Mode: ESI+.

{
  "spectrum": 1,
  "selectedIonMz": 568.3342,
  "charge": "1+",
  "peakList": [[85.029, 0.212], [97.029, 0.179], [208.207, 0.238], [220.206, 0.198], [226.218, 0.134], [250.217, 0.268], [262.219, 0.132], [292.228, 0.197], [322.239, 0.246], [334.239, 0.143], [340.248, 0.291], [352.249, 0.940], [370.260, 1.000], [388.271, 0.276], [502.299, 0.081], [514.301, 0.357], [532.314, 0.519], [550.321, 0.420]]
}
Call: C26H50NO12+; most likely C26H49NO12 as [M+H]+. No structure assigned. Eluted at 3.8 min.
Ranked candidates for C26H49NO12 [M+H]+: 0.07 CCCCCCCCCC=CC(O)C(N)C(O)C1OC(CO)C(OC2OC(CO)C(O)C(O)C2O)C(O)C1O (in silico) | 0.03 CCCCCCCCCC=CC(O)C(CO)NCC1(O)OCC(O)C(OC2OC(CO)C(O)C(O)C2O)C1O (in silico) | 0.90 not listed
Peaks: 532.314 C26H46NO10+ (loss of 2 H2O) | 388.271 C20H38NO6+ | 370.260 C20H36NO5+ | 292.228 C18H30NO2+ | 262.219 C17H28NO+ | 250.217 C16H28NO+ | 226.218 C14H28NO+ | 220.206 C15H26N+ | 208.207 C14H26N+ | 97.029 C5H5O2+ | 85.029 C4H5O2+

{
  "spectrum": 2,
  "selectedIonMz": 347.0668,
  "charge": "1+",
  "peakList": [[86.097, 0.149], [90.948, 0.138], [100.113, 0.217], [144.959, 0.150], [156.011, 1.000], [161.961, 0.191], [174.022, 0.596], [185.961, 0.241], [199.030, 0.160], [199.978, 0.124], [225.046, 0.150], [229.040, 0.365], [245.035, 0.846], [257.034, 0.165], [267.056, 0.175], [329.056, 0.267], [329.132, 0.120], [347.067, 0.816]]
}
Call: Low-mass fragments fit 100.113 C6H14N+, 86.097 C5H12N+. Tentative formulas, best first: C11H15N4O7S+ 0.21. Eluted at 0.8 min.

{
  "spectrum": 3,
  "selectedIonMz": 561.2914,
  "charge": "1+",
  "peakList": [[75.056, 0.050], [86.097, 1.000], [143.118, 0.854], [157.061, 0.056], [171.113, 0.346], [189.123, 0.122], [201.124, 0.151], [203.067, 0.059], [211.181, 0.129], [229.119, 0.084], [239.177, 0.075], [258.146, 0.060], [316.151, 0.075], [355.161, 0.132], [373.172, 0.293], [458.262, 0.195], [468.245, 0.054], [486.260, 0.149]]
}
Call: Neutral losses: C2H5NO2 to 486.260. Low-mass fragments fit 157.061 C6H9N2O3+, 86.097 C5H12N+, 75.056 C2H7N2O+. Eluted at 2.7 min.

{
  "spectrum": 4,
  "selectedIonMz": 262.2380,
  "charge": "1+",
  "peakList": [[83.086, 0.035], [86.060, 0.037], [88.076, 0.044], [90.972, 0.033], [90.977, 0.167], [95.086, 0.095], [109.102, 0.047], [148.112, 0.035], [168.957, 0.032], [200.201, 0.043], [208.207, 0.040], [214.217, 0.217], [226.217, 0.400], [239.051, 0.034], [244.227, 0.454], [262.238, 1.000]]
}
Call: C14H32NO3+; most likely C14H31NO3 as [M+H]+. No structure assigned. Eluted at 3.9 min.
Peaks: 262.238 C14H32NO3+ (precursor) | 226.217 C14H28NO+ (loss of 2 H2O) | 214.217 C13H28NO+ (loss of CH4O2) | 208.207 C14H26N+ (loss of 3 H2O) | 200.201 C12H26NO+ (loss of C2H6O2) | 109.102 C8H13+ | 95.086 C7H11+ | 88.076 C4H10NO+ | 86.060 C4H8NO+ | 83.086 C6H11+

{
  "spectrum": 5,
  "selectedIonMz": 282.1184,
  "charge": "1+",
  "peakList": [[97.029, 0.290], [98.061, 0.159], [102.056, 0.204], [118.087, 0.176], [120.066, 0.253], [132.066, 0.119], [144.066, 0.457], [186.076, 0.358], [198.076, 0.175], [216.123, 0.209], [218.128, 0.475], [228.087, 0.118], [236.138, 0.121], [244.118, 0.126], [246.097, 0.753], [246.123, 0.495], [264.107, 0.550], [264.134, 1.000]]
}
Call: The ion is C10H20NO8+. Eluted at 0.6 min.

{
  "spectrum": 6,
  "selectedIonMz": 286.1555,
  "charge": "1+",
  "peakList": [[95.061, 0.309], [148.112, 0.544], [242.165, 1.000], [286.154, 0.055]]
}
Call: C16H20N3O2+; most likely C16H19N3O2 as [M+H]+. No structure assigned. Eluted at 0.9 min.
Peaks: 286.154 C16H20N3O2+ (precursor) | 242.165 C15H20N3+ (loss of CO2) | 148.112 C10H14N+ | 95.061 C5H7N2+

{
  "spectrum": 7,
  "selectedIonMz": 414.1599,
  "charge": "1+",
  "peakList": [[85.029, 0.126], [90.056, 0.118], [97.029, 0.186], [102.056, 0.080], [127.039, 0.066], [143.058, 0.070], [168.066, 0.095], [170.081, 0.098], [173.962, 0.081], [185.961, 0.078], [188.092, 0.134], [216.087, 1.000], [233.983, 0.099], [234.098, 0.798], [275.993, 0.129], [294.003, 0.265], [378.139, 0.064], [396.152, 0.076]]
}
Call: Neutral losses: C6H12O6 to 234.098. Low-mass fragments fit 127.039 C6H7O3+, 102.056 C4H8NO2+, 97.029 C5H5O2+, 90.056 C3H8NO2+, 85.029 C4H5O2+. Eluted at 0.6 min.

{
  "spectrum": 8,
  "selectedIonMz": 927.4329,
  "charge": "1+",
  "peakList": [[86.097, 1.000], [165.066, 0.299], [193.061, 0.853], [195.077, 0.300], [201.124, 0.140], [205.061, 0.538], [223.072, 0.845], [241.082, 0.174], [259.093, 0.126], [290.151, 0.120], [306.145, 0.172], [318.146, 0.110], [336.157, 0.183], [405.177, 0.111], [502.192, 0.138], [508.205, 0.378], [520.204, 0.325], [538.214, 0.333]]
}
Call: Low-mass fragments fit 86.097 C5H12N+. Eluted at 3.3 min.

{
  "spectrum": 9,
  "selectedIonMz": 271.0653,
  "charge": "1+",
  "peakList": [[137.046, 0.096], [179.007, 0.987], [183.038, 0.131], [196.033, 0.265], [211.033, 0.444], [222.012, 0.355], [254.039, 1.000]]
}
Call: Tentative composition C7H12N4NaO6+. Another ion of the same compound would help confirm this. Eluted at 0.9 min.
Peaks: 254.039 C7H9N3NaO6+ (loss of NH3) | 211.033 C6H8N2NaO5+ (loss of CH4N2O) | 196.033 C5H7N3NaO4+ (loss of C2H5NO2) | 183.038 C5H8N2NaO4+ (loss of C2H4N2O2) | 179.007 C5H4N2NaO4+ (loss of C2H8N2O2)

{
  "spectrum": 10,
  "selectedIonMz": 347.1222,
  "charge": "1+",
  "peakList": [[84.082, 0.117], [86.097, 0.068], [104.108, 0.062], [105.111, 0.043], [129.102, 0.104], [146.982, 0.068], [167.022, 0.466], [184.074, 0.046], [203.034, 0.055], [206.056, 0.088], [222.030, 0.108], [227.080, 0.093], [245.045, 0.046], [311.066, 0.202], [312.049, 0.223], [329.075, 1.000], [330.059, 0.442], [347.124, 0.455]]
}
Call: The ion is C12H24KN2O7+. Another ion of the same compound would help confirm this. Eluted at 0.6 min.

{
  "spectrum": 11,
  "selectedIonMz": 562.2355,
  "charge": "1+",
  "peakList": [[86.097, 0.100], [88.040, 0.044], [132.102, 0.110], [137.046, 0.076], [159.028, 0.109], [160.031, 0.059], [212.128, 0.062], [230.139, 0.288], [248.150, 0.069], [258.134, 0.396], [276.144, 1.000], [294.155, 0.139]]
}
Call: Low-mass fragments fit 137.046 C5H5N4O+, 86.097 C5H12N+. Eluted at 0.9 min.

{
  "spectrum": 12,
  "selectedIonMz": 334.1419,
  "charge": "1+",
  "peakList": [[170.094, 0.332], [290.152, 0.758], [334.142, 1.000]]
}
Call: Tentative composition C19H21NNaO3+. Eluted at 3.2 min.
Peaks: 334.142 C19H21NNaO3+ (precursor) | 290.152 C18H21NNaO+ (loss of CO2) | 170.094 C10H13NNa+

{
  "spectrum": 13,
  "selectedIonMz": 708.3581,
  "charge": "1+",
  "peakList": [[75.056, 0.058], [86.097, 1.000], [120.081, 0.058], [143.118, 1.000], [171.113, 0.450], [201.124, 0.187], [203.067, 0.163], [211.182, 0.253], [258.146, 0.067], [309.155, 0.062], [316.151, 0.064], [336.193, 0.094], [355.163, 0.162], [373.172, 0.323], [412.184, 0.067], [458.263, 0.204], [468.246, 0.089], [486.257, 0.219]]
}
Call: Low-mass fragments fit 120.081 C8H10N+, 86.097 C5H12N+, 75.056 C2H7N2O+. Eluted at 3.3 min.

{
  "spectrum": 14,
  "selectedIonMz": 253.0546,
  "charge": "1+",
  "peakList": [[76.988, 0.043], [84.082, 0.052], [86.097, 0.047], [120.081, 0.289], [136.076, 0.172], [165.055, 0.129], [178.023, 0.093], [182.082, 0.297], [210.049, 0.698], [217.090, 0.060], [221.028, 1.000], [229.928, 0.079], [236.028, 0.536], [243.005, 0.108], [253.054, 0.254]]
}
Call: C7H10N4NaO5+; most likely C7H10N4O5 as [M+Na]+. No structure assigned. Eluted at 0.9 min.
Peaks: 253.054 C7H10N4NaO5+ (precursor) | 236.028 C7H7N3NaO5+ (loss of NH3) | 221.028 C6H6N4NaO4+ (loss of CH4O) | 210.049 C6H9N3NaO4+ (loss of HNCO) | 178.023 C5H5N3NaO3+ (loss of C2H5NO2) | 165.055 C7H7N3O2+• | 84.082 C5H10N+ | 76.988 CHO4+

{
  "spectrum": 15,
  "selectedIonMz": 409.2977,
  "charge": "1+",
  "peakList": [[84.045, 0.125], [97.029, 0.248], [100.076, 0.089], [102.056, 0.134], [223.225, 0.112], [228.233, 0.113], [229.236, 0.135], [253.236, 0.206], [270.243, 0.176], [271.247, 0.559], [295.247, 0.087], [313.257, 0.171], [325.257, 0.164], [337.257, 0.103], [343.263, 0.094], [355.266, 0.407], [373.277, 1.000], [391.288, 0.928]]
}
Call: Neutral losses: H2O to 391.288, 2 H2O to 373.277. Low-mass fragments fit 102.056 C4H8NO2+, 100.076 C5H10NO+, 97.029 C5H5O2+, 84.045 C4H6NO+. Eluted at 3.9 min.

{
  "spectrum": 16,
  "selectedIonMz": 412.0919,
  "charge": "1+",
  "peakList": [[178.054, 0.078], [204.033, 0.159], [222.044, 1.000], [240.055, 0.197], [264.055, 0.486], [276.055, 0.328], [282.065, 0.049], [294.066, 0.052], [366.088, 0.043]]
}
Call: Tentative formulas, best first: C14H22NO11S+ 0.51. Under C14H22NO11S+: fragment formulas: 366.088 C13H20NO9S+, 294.066 C10H16NO7S+, 282.065 C9H16NO7S+, 276.055 C10H14NO6S+, 264.055 C9H14NO6S+, 240.055 C7H14NO6S+, 222.044 C7H12NO5S+, 204.033 C7H10NO4S+, 178.054 C6H12NO3S+. Eluted at 1.1 min.

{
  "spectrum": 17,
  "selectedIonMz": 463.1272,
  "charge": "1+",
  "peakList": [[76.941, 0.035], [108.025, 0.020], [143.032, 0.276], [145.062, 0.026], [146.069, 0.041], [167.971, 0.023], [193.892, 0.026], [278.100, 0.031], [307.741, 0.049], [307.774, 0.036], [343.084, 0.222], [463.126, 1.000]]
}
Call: Tentatively Cc1cc(C)nc(NS(=O)(=O)c2ccc(NC3OC(CO)C(O)C(O)C3O)cc2)n1 (C18H24N4O7S, [M+Na]+). Class: Benzene and substituted derivatives. Another ion of the same compound would help confirm this. Eluted at 2.4 min.
Peaks: 463.126 C18H24N4NaO7S+ (precursor) | 146.069 C6H9N3Na+ | 145.062 C5H9N2O3+ | 143.032 C4H8NaO4+

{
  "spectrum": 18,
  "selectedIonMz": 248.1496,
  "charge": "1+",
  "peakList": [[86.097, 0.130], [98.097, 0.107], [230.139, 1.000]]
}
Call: Tentatively the lipid CAR 4:0;O (C11H21NO5, [M+H]+). Eluted at 0.8 min.
Peaks: 230.139 C11H20NO4+ (loss of H2O) | 98.097 C6H12N+ | 86.097 C5H12N+

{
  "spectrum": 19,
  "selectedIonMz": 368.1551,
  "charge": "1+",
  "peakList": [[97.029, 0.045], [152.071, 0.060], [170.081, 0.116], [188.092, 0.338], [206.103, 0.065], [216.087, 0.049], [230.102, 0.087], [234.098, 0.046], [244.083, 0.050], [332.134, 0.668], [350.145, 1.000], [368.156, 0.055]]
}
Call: Tentative composition C14H26NO10+. Eluted at 0.8 min.
Ranked candidates for C14H25NO10 [M+H]+: 0.14 beta-Fucp-(1->6)-GlcNAc, CC(=O)NC1C(O)OC(COC2OC(C)C(O)C(O)C2O)C(O)C1O | 0.03 CC(=O)NC1C(O)C(O)C(CO)OC1(O)C1OC(C)C(O)C(O)C1O | 0.83 not listed
Peaks: 368.156 C14H26NO10+ (precursor) | 350.145 C14H24NO9+ (loss of H2O) | 332.134 C14H22NO8+ (loss of 2 H2O) | 234.098 C9H16NO6+ | 216.087 C9H14NO5+ | 206.103 C8H16NO5+ | 188.092 C8H14NO4+ | 170.081 C8H12NO3+ | 152.071 C8H10NO2+ | 97.029 C5H5O2+

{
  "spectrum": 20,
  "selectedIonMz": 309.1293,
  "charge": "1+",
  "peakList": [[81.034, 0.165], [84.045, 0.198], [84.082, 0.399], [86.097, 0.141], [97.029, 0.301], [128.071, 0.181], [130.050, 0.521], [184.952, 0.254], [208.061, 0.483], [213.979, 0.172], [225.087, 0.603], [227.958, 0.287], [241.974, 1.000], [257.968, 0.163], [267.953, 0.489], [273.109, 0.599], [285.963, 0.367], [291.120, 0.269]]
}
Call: Tentative composition C11H21N2O8+. Class: Carboxylic acids and derivatives. A better scan would help confirm this. Eluted at 0.8 min.
Peaks: 291.120 C11H19N2O7+ (loss of H2O) | 273.109 C11H17N2O6+ (loss of 2 H2O) | 225.087 C10H13N2O4+ (loss of CH8O4) | 208.061 C10H10NO4+ | 130.050 C5H8NO3+ | 128.071 C6H10NO2+ | 97.029 C5H5O2+ | 86.097 C5H12N+ | 84.082 C5H10N+ | 84.045 C4H6NO+ | 81.034 C5H5O+

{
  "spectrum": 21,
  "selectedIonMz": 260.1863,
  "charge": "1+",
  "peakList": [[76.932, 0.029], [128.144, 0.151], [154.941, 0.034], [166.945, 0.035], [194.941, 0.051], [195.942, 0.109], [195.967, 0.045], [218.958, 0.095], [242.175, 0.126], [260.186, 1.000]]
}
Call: Tentative composition C13H26NO4+. Eluted at 2.8 min.

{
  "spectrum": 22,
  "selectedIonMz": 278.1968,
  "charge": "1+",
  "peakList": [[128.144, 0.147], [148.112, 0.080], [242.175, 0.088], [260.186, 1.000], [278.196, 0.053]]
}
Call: C13H28NO5+; most likely C13H27NO5 as [M+H]+. No structure assigned. Eluted at 2.8 min.
Ranked candidates for C13H27NO5 [M+H]+: 0.08 CCCCCCCNCC1(O)OCC(O)C(O)C1O (in silico) | 0.07 CCCCCCCNCC(=O)C(O)C(O)C(O)CO (in silico) | 0.85 not listed
Peaks: 278.196 C13H28NO5+ (precursor) | 260.186 C13H26NO4+ (loss of H2O) | 242.175 C13H24NO3+ (loss of 2 H2O) | 148.112 C10H14N+ | 128.144 C8H18N+

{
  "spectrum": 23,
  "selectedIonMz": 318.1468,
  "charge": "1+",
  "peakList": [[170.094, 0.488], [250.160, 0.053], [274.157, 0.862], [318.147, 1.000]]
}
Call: Tentative composition C19H21NNaO2+. Eluted at 3.7 min.
Ranked candidates for C19H21NO2 [M+Na]+: 0.15 CCCN1CCc2cccc3c2C1Cc1ccc(O)c(O)c1-3 | 0.85 not listed
Peaks: 318.147 C19H21NNaO2+ (precursor) | 274.157 C18H21NNa+ (loss of CO2) | 250.160 C18H20N+ (loss of CHNaO2) | 170.094 C10H13NNa+

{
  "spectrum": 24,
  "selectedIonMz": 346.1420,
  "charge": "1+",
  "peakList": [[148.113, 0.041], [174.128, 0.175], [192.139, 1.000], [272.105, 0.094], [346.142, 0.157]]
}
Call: Low-mass fragments fit 174.128 C12H16N+. Tentative formulas, best first: C15H25NO6P+ 0.12. Eluted at 2.0 min.

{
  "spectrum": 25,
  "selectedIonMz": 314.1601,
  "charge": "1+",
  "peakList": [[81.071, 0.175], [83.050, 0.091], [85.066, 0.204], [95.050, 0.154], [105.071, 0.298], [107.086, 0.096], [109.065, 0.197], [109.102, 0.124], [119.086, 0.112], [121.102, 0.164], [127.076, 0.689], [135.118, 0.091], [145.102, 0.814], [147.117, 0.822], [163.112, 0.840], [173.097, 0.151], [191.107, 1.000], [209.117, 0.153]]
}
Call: Tentative composition C15H24NO6+. Another ion of the same compound would help confirm this. Eluted at 3.7 min.
Peaks: 191.107 C12H15O2+ | 173.097 C12H13O+ | 163.112 C11H15O+ | 147.117 C11H15+ | 145.102 C11H13+ | 135.118 C10H15+ | 127.076 C7H11O2+ | 121.102 C9H13+ | 119.086 C9H11+ | 109.102 C8H13+ | 109.065 C7H9O+ | 107.086 C8H11+ | 105.071 C8H9+ | 95.050 C6H7O+ | 85.066 C5H9O+ | 83.050 C5H7O+ | 81.071 C6H9+

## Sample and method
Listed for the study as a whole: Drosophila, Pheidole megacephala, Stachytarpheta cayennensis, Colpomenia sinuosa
Instrument: Q Exactive
Run details: extract: methanol-water (4:1); material: insect; latitude and longitude as deposited: 21.63 N, 158.04 W; method: C18 reverse phase, positive mode, Q Exactive
Data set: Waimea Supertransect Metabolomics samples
